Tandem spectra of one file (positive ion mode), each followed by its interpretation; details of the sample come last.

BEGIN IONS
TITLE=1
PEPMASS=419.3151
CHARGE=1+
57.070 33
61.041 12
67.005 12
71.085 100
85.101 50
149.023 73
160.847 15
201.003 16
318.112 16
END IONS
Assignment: Candidate ion formulas, none certain: C26H43O4+ (score 0.68, explains 62%). Top candidate: [M+H]+ of C26H42O4. Under C26H43O4+: main product ions: 149.023 C8H5O3+, 85.101 C6H13+, 71.085 C5H11+, 57.070 C4H9+.

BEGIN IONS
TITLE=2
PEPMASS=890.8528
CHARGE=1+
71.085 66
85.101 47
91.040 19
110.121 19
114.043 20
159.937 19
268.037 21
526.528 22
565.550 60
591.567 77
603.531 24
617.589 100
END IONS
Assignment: The ion is C57H112NO5+.

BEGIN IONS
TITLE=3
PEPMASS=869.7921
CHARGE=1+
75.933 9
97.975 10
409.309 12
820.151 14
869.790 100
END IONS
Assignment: The ion is C55H106NaO5+. This ion alone may not settle the call.

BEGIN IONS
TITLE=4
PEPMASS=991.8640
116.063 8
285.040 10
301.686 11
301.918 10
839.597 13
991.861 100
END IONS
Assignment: The ion is C63H116NaO6+. This ion alone may not settle the call.

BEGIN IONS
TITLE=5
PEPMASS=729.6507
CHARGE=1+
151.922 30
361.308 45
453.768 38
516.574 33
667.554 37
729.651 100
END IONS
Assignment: The ion is C49H86NaO2+. This ion alone may not settle the call.

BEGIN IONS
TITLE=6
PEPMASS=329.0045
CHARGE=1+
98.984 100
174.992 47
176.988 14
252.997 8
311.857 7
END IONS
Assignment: Ion formula probably C9H19Cl3O4P+. The selected precursor is its M+2 isotope peak.

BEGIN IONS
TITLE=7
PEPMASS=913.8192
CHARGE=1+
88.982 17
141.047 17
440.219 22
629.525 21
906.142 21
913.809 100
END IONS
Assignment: The ion is C57H110NaO6+. This ion alone may not settle the call.

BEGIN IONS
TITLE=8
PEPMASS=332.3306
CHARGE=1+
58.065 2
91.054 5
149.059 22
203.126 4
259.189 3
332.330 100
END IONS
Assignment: Ion formula probably C23H42N+.

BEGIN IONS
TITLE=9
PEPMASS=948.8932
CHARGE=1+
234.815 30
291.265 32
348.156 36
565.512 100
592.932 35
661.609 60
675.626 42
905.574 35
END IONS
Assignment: Ion formula probably C60H118NO6+. Some main peaks are unassigned, so the spectrum may be mixed.

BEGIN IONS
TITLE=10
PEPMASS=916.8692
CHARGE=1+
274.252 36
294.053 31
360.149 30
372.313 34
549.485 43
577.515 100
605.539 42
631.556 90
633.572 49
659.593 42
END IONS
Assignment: The ion is C59H114NO5+.

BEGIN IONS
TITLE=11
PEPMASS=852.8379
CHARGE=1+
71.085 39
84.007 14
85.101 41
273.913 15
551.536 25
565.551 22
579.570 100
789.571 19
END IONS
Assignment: Ion formula probably C54H110NO5+.
Peak formulas, by exact mass: 71.085 = C5H11+; 85.101 = C6H13+; 551.536 = C36H71O3+; 565.551 = C37H73O3+; 579.570 = C38H75O3+

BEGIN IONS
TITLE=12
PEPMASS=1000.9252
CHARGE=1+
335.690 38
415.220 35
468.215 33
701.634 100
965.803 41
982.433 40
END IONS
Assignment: Ion formula probably C64H122NO6+. Some main peaks are unassigned, so the spectrum may be mixed.

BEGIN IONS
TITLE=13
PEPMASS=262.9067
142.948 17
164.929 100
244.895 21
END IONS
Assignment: Likely inorganic or metal-containing ion.

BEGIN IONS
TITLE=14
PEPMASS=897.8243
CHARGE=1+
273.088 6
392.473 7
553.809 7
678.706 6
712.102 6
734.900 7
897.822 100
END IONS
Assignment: The ion is C57H110NaO5+. This ion alone may not settle the call.

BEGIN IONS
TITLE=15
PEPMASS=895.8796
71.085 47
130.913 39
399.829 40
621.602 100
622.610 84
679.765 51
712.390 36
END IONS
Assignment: Ion formula probably C56H115N2O5+. This ion alone may not settle the call.
Peak formulas, by exact mass: 71.085 = C5H11+; 622.610 = C40H80NO3+

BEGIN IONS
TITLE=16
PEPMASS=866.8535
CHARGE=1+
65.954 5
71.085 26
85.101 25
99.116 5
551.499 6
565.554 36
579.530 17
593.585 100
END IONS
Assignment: Ion formula probably C55H112NO5+.
Peak formulas, by exact mass: 71.085 = C5H11+; 85.101 = C6H13+; 99.116 = C7H15+; 565.554 = C37H73O3+; 593.585 = C39H77O3+

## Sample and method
Species: Homo sapiens
Instrument: Thermo Q Exactive Orbitrap
Material: prostate cancer cells
Strain: CWR22res
Extract: butanol-methanol 1:1
Genotype: empty vector control
Sample metadata: chromatography: Reversed phase; Acquity CSH C18 (100 x 2.1mm, 1.7um); condition: CWR22res_EV
Dataset: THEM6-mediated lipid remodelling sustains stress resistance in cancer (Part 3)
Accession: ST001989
